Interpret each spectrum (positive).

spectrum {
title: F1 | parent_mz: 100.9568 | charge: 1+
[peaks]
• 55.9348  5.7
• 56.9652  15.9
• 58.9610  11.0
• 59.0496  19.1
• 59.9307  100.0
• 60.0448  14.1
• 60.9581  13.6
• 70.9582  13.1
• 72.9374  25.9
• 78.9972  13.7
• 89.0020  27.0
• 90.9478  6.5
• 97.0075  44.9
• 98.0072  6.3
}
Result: No annotation. Retention 3.0 min.

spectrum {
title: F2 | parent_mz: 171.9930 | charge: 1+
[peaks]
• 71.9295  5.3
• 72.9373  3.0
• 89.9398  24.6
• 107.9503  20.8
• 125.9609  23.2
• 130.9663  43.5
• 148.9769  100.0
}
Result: Likely inorganic or metal-containing ion. Retention 3.0 min.

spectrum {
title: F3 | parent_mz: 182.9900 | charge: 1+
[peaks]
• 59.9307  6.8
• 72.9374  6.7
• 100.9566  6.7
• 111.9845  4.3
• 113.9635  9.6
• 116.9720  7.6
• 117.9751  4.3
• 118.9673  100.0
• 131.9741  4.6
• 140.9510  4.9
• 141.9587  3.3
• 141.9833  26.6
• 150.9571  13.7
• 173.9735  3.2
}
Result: Likely inorganic or metal-containing ion. Retention 3.1 min.

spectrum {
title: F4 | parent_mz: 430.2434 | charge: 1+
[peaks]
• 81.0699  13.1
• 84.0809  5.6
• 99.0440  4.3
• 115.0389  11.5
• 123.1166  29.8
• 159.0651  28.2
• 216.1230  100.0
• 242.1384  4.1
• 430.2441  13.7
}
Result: Peaks explained: 216.1230 C10H18NO4+, 123.1166 C9H15+. Likely COC(=O)CCC(=O)OCCN1C(C)(C)CC(OC(=O)CCC(=O)OC)CC1(C)C (C21H35NO8, [M+H]+). Likely class: Carboxylic acids and derivatives. Retention 3.1 min.
Chance of each structure for C21H35NO8 [M+H]+: COC(=O)CCC(=O)OCCN1C(C)(C)CC(OC(=O)CCC(=O)OC)CC1(C)C: 0.77; none of these: 0.23

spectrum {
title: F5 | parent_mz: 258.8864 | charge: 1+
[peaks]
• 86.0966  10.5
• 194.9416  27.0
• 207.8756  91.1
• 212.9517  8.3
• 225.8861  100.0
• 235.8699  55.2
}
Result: Reads as iron adduct ion (Fe2C4H5NO5+). Retention 3.1 min.

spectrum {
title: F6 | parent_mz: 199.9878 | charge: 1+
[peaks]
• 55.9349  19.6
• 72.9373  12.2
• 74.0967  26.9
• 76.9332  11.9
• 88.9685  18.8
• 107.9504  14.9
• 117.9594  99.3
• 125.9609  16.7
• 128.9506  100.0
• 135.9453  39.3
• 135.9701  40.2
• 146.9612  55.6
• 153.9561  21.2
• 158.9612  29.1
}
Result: Likely inorganic or metal-containing ion. Retention 3.1 min.

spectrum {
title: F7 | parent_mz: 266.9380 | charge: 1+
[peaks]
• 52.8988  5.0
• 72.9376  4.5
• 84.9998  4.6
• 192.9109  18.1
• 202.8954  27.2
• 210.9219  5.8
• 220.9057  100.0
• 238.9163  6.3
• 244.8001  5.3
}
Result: Likely inorganic or metal-containing ion. Retention 3.1 min.

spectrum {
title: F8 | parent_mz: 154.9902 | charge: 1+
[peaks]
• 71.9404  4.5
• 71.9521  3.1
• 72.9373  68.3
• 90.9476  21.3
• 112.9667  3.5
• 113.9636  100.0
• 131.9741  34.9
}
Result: Likely inorganic or metal-containing ion. Retention 3.2 min.

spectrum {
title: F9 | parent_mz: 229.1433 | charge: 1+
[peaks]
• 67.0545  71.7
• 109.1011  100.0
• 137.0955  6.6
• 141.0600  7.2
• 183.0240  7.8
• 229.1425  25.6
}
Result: Fragment formulas: 137.0955 C9H13O+, 109.1011 C8H13+, 67.0545 C5H7+. C12H21O4+; most likely C12H20O4 as [M+H]+. No structure assigned. Retention 3.2 min.
Chance of each structure for C12H20O4 [M+H]+: dimethyl (E)-3,7-dimethyloct-2-enedioate, COC(=O)C=C(C)CCCC(C)C(=O)OC: 0.22; dimethyl 1-propan-2-ylcyclopentane-1,3-dicarboxylate, COC(=O)C1CCC(C(=O)OC)(C(C)C)C1: 0.06; none of these: 0.72

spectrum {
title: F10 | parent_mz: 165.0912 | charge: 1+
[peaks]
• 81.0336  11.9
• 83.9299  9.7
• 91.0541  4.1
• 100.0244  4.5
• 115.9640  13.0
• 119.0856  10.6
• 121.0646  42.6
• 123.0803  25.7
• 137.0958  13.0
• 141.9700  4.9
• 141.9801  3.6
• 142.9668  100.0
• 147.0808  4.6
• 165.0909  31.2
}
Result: Losses from the precursor: CO to 137.0958, C2H2O to 123.0803, CH2O2 to 119.0856. Peaks explained: 137.0958 C9H13O+, 123.0803 C8H11O+, 121.0646 C8H9O+. Ion formula C10H13O2+; adduct and structure open. Retention 3.2 min.

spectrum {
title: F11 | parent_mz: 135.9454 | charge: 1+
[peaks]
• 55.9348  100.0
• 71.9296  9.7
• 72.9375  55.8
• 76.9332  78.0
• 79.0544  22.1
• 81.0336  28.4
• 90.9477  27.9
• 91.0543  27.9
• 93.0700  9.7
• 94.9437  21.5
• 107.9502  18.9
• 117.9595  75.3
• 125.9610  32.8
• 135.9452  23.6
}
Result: Likely inorganic or metal-containing ion. Retention 3.3 min.

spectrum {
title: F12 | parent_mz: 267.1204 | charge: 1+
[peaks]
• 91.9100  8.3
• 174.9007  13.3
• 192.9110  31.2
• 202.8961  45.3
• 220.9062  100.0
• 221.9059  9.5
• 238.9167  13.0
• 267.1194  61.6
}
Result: Likely inorganic or metal-containing ion. Retention 3.3 min.

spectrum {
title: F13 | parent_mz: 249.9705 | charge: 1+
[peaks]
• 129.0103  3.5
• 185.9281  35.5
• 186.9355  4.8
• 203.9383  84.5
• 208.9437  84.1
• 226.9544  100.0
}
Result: Likely inorganic or metal-containing ion. Retention 3.3 min.

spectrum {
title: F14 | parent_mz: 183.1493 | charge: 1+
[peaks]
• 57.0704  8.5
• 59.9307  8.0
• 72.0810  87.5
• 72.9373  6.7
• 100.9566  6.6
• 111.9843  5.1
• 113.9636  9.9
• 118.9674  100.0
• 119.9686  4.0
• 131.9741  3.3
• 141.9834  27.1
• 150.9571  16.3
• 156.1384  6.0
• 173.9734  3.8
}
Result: Assigned ions: 72.0810 C4H10N+, 57.0704 C4H9+. Best ion formula, uncertain: C10H19N2O+. Much of the strong signal is not assigned to this ion. Retention 3.3 min.

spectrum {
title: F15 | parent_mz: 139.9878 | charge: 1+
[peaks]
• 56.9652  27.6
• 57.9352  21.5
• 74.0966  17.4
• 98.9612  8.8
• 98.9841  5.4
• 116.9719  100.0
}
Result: Likely inorganic or metal-containing ion. Retention 3.4 min.

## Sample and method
Species: Mus musculus
MS platform: Q Exactive
Study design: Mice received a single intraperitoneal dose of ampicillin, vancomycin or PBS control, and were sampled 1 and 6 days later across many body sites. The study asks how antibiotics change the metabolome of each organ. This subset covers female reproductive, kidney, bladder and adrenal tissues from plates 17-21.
Sample: sex: female; extract: methanol-water (1:1); method: C18 reverse phase, positive ESI, Q Exactive; material: uterus
Data set: ABX 3D Mouse Plates 17-21
Repository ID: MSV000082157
